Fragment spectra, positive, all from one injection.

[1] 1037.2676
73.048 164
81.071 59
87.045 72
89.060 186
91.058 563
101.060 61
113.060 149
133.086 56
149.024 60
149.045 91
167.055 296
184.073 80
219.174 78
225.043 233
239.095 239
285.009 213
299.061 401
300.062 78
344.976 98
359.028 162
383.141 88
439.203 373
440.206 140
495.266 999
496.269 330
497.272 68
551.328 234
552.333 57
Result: Reads as siloxane background ion. Confidence 0.95. Observed at 3348 s.

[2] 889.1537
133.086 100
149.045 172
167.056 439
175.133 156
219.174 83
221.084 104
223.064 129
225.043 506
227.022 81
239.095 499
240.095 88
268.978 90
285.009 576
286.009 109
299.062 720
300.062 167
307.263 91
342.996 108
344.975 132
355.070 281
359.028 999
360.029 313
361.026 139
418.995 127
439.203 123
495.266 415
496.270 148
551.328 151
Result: Reads as siloxane background ion. Confidence 0.95. Observed at 3350 s.

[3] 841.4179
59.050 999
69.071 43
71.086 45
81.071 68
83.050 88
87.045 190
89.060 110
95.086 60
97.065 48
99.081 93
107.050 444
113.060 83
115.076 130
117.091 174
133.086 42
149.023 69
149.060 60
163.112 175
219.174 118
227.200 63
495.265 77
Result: Small ions: 89.060 C4H9O2+, 87.045 C4H7O2+, 81.071 C6H9+, 59.050 C3H7O+. Formula: undetermined. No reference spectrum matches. Observed at 3351 s.

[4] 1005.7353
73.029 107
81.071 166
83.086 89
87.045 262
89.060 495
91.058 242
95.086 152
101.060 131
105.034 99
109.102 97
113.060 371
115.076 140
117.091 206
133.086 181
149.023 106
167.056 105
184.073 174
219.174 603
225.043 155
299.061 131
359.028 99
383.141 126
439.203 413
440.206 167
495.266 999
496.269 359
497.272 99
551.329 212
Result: Small ions: 89.060 C4H9O2+, 87.045 C4H7O2+, 83.086 C6H11+, 81.071 C6H9+, 73.029 C3H5O2+. Commonly read as 89.060 (polyethylene glycol unit), though other structures fit. Formula: undetermined. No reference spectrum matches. Observed at 3351 s.

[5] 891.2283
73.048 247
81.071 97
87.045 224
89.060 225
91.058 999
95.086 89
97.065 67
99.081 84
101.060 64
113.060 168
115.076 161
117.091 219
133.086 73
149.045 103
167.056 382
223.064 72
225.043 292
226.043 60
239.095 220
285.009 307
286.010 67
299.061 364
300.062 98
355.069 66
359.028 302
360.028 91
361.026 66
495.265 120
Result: Small ions: 89.060 C4H9O2+, 87.045 C4H7O2+, 81.071 C6H9+. Commonly read as 89.060 (polyethylene glycol unit), though other structures fit. Formula: undetermined. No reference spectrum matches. Observed at 3351 s.

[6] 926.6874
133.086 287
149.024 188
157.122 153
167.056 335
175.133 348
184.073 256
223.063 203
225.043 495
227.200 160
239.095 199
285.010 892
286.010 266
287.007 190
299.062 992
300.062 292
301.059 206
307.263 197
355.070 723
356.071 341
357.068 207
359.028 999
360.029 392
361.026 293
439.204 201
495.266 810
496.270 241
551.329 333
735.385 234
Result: Reads as siloxane background ion. Confidence 0.95. Observed at 3354 s.

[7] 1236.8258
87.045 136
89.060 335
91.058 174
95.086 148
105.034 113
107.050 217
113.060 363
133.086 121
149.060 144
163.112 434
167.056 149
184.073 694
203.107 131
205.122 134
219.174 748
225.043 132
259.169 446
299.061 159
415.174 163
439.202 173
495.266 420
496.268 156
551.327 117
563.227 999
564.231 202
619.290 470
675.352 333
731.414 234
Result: Small ions: 89.060 C4H9O2+, 87.045 C4H7O2+. Commonly read as 89.060 (polyethylene glycol unit), though other structures fit. Formula: undetermined. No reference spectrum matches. Observed at 3354 s.

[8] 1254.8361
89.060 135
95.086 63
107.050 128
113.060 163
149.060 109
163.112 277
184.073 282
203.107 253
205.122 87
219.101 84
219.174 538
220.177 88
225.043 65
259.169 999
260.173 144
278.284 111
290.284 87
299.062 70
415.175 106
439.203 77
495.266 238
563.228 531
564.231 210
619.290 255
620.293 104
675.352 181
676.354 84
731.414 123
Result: Small ions: 89.060 C4H9O2+. Formula: undetermined. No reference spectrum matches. Observed at 3355 s.

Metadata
Organism or sample type: Theonella swinhoei
Mass spectrometer: Q Exactive
Run details: strain: yellow chemotype
Title: Theonella swinhoei (yellow chemotype) and Entotheonella enriched cell fractions
Repository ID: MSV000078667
